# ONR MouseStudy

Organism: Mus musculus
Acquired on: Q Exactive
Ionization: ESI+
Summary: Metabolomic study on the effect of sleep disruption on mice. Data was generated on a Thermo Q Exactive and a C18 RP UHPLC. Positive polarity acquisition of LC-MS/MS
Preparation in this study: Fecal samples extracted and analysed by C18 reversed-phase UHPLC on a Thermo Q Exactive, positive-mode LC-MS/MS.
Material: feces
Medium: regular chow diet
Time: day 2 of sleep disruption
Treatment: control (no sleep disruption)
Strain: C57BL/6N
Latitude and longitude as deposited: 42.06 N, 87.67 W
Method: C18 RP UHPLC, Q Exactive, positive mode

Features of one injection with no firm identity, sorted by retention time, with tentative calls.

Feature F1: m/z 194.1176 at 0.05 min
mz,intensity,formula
194.1176,100,precursor
135.0441,55,C8H7O2+ (loss of C3H9N)
58.0656,17,C3H8N+ (loss of C8H8O2)
188.9241,6,
171.0379,6,
141.9701,5,
136.0480,5,
170.9732,4,
153.0276,3,
170.9140,3,
-> Tentatively (4-carboxyphenyl)methyl-trimethylazanium, C[N+](C)(C)Cc1ccc(C(=O)O)cc1 (C11H16NO2, [M]+). This scan alone may not settle the call. (p = 0.62).
Structure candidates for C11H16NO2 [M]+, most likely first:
- (4-carboxyphenyl)methyl-trimethylazanium, C[N+](C)(C)Cc1ccc(C(=O)O)cc1 0.62
- (3-carboxyphenyl)methyl-trimethylazanium, C[N+](C)(C)Cc1cccc(C(=O)O)c1 0.03
- other 0.35

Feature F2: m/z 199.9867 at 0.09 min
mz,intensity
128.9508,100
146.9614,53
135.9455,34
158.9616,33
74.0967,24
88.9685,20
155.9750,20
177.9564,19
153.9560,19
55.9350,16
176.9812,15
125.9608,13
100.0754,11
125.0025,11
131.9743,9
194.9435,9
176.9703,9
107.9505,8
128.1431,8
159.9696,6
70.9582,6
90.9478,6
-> Likely inorganic or metal-containing ion. (p = 0.80)

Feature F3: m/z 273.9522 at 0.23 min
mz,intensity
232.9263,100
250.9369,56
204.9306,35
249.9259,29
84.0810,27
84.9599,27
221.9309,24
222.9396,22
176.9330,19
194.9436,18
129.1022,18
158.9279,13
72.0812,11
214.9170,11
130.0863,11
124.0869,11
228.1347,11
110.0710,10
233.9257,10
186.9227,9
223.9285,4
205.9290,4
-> Likely inorganic or metal-containing ion. This scan alone may not settle the call. (p = 0.74)

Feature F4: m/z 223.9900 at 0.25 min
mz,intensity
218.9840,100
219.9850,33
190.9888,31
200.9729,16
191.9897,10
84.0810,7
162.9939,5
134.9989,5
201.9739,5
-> Likely metal adduct ion. (p = 0.58)

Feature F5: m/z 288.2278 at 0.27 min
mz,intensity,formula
288.2278,100,precursor
229.1548,78,C11H21N2O3+ (loss of C3H9N)
72.0811,56,C4H10N+
189.1598,31,C9H21N2O2+ (loss of C5H9NO)
84.0809,27,C5H10N+
130.0863,18,C6H12NO2+ (loss of C8H18N2O)
70.0655,13,C4H8N+
230.1582,10,
100.0757,10,C5H10NO+ (loss of C9H20N2O2)
60.0813,8,C3H10N+
104.1070,8,C5H14NO+ (loss of C9H16N2O2)
171.1493,8,C9H19N2O+ (loss of C5H11NO2)
106.9507,6,
86.0966,6,C5H12N+
90.9767,6,
242.1138,6,
129.1021,6,C6H13N2O+ (loss of C8H17NO2)
175.1191,5,
116.0708,5,C5H10NO2+ (loss of C9H20N2O)
262.1318,4,
110.0713,4,C5H8N3+ (loss of C9H22O3)
190.1631,3,
-> Best ion formula, uncertain: C14H30N3O3+. (p = 0.58)

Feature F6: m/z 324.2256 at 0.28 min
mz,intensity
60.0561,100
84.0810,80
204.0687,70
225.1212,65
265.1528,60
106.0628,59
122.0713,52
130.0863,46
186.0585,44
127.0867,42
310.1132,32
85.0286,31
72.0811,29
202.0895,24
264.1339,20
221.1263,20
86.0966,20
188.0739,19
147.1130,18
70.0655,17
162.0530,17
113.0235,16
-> Losses from the precursor: C3H9N to 265.1528. By mass alone: 113.0235 C5H5O3+, 86.0966 C5H12N+, 85.0286 C4H5O2+, 84.0810 C5H10N+, 72.0811 C4H10N+, 70.0655 C4H8N+. No confident formula. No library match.

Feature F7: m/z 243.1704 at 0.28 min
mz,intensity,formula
243.1705,100,precursor
112.0506,65,
100.0757,22,C5H10NO+ (loss of C7H13NO2)
84.0809,17,C5H10N+ (loss of C7H13NO3)
70.0655,16,C4H8N+ (loss of C8H15NO3)
114.0914,14,C6H12NO+ (loss of C6H11NO2)
226.0685,13,
72.0811,9,C4H10N+ (loss of C8H13NO3)
184.0966,9,C9H14NO3+ (loss of C3H9N)
218.9838,8,
196.1091,7,
60.0813,7,C3H10N+ (loss of C9H13NO3)
110.0713,6,
220.9814,5,
86.0965,5,C5H12N+ (loss of C7H11NO3)
129.1023,5,C6H13N2O+ (loss of C6H10O2)
58.0656,5,C3H8N+ (loss of C9H15NO3)
104.1070,4,C5H14NO+ (loss of C7H9NO2)
184.0631,4,
219.9848,4,
167.0816,4,
121.0760,4,C7H9N2+ (loss of C5H14O3)
-> Best ion formula, uncertain: C12H23N2O3+. (p = 0.78)

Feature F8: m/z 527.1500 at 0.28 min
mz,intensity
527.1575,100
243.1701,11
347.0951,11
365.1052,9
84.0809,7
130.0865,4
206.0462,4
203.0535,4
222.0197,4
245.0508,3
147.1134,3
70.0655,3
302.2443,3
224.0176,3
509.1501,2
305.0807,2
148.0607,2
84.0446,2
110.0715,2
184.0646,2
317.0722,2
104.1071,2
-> By mass alone: 104.1071 C5H14NO+, 84.0809 C5H10N+, 84.0446 C4H6NO+, 70.0655 C4H8N+. Tentative formulas, best first: C22H27N2O13+ 0.35. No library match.

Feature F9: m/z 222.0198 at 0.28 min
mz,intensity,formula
222.0199,100,precursor
162.9463,18,C2H4KO4S+ (loss of C3H9N)
86.0966,17,C5H12N+ (loss of HKO4S)
138.0550,9,
84.0809,6,C5H10N+ (loss of H3KO4S)
74.0604,6,C3H8NO+ (loss of C2H5KO3S)
126.0549,6,
144.0655,5,
186.0763,4,
70.0655,4,C4H8N+ (loss of CH5KO4S)
198.9853,3,
204.0873,3,
84.0446,3,C4H6NO+ (loss of CH7KO3S)
60.0449,3,C2H6NO+ (loss of C3H7KO3S)
72.0810,3,C4H10N+ (loss of CH3KO4S)
130.0863,3,
168.0653,2,
120.0655,2,C4H10NO3+ (loss of CH3KOS)
216.9959,2,
170.9906,2,
129.1022,2,
176.0927,2,
-> Best ion formula, uncertain: C5H13KNO4S+. The call may need more than this one scan. (p = 0.51).
Structure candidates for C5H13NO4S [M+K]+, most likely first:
- choline sulfate, C[N+](C)(C)CCOS(=O)(=O)[O-] 0.33
- other 0.67

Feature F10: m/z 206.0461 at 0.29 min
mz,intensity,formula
206.0459,100,precursor
72.0811,59,C4H10N+ (loss of CH3NaO4S)
146.9723,53,C2H4NaO4S+ (loss of C3H9N)
84.0809,37,C5H10N+ (loss of H3NaO4S)
142.0863,24,
74.0603,24,C3H8NO+ (loss of C2H5NaO3S)
86.0966,21,C5H12N+ (loss of HNaO4S)
188.0919,17,
60.0449,14,C2H6NO+ (loss of C3H7NaO3S)
130.0863,12,
120.0656,11,C4H10NO3+ (loss of CH3NaOS)
184.0125,10,
102.0550,10,C4H8NO2+ (loss of CH5NaO2S)
84.0446,10,C4H6NO+ (loss of CH7NaO3S)
130.0499,8,C5H8NO3+ (loss of H5NaOS)
70.0655,7,C4H8N+ (loss of CH5NaO4S)
170.0813,7,
60.0813,6,C3H10N+ (loss of C2H3NaO4S)
160.0971,6,
110.0713,6,
56.0500,6,C3H6N+ (loss of C2H7NaO4S)
199.9894,5,
-> Best ion formula, uncertain: C5H13NNaO4S+. The call may need more than this one scan. (p = 0.52).
Structure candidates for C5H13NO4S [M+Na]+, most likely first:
- choline sulfate, C[N+](C)(C)CCOS(=O)(=O)[O-] 0.26
- other 0.74

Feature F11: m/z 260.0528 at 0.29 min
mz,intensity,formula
84.0810,100,C5H10N+ (loss of C3H5KO6)
86.0966,58,C5H12N+ (loss of C3H3KO6)
130.0863,37,C6H12NO2+ (loss of C2H3KO4)
213.1235,36,
129.1022,25,
147.1129,24,
72.0811,15,C4H10N+ (loss of C4H5KO6)
260.0529,13,precursor
147.0765,13,
130.0500,10,C5H8NO3+ (loss of C3H7KO3)
84.0446,9,C4H6NO+ (loss of C4H9KO5)
70.0655,9,C4H8N+ (loss of C4H7KO6)
195.1128,8,
148.0605,7,C5H10NO4+ (loss of C3H5KO2)
100.0758,7,C5H10NO+ (loss of C3H5KO5)
144.1020,6,
214.1272,6,
85.0842,5,
140.0817,5,
116.0707,5,C5H10NO2+ (loss of C3H5KO4)
86.0602,5,C4H8NO+ (loss of C4H7KO5)
-> Best ion formula, uncertain: C8H15KNO6+. This ion alone may not settle the call. (p = 0.71)

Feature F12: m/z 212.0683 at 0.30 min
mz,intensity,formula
70.0655,100,C4H8N+ (loss of C4H7KO3)
84.0809,86,C5H10N+ (loss of C3H5KO3)
110.0714,61,
96.0445,55,C5H6NO+ (loss of C3H9KO2)
212.0689,50,precursor
126.0550,46,C6H8NO2+ (loss of C2H7KO)
87.0442,42,C4H7O2+ (loss of C4H8KNO)
194.0443,40,
152.0707,39,
194.0800,29,
72.0447,28,C3H6NO+ (loss of C5H9KO2)
116.0706,28,C5H10NO2+ (loss of C3H5KO)
86.0966,22,C5H12N+ (loss of C3H3KO3)
108.0444,21,C6H6NO+ (loss of C2H9KO2)
109.0762,20,
72.0811,19,C4H10N+ (loss of C4H5KO3)
167.0809,16,
130.0865,16,C6H12NO2+ (loss of C2H3KO)
84.0446,16,C4H6NO+ (loss of C4H9KO2)
195.1125,16,
73.0287,16,C3H5O2+ (loss of C5H10KNO)
85.0286,15,C4H5O2+ (loss of C4H10KNO)
-> Best ion formula, uncertain: C8H15KNO3+. This ion alone may not settle the call. (p = 0.77)

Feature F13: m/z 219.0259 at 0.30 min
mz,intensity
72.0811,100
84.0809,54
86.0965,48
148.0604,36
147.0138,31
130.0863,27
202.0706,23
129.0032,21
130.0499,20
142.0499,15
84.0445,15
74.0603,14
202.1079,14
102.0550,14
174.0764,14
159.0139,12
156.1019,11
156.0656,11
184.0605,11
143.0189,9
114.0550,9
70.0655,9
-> By mass alone: 102.0550 C4H8NO2+. No confident formula. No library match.

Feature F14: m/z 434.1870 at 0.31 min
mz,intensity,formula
434.1885,100,precursor
169.0974,32,C8H13N2O2+
84.0810,28,C5H10N+
72.0811,20,C4H10N+
201.0693,19,
130.0865,16,C6H12NO2+
70.0655,13,C4H8N+
323.1563,10,
127.0865,10,C6H11N2O+
85.0286,10,C4H5O2+
147.1129,9,C6H15N2O2+
184.0636,8,C5H14NO4S+
129.1023,8,C6H13N2O+
97.0285,7,C5H5O2+
127.0390,7,C6H7O3+
84.0446,6,C4H6NO+
110.0713,6,C5H8N3+
416.1776,6,C17H30N5O3S2+ (loss of H2O)
128.0707,6,C6H10NO2+
69.0339,5,C4H5O+
126.0549,5,C6H8NO2+
392.1811,5,C15H30N5O3S2+ (loss of C2H2O)
-> C17H32N5O4S2+; most likely C17H31N5O4S2 as [M+H]+. No structure assigned. This scan alone may not settle the call. (p = 0.79)

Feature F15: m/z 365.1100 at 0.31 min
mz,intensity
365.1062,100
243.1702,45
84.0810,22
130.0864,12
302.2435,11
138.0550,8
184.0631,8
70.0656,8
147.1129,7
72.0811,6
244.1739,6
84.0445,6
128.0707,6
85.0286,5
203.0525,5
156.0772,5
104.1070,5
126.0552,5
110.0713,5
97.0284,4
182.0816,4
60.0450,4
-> By mass alone: 104.1070 C5H14NO+, 85.0286 C4H5O2+, 84.0810 C5H10N+, 84.0445 C4H6NO+, 72.0811 C4H10N+, 70.0656 C4H8N+, 60.0450 C2H6NO+. No confident formula. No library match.
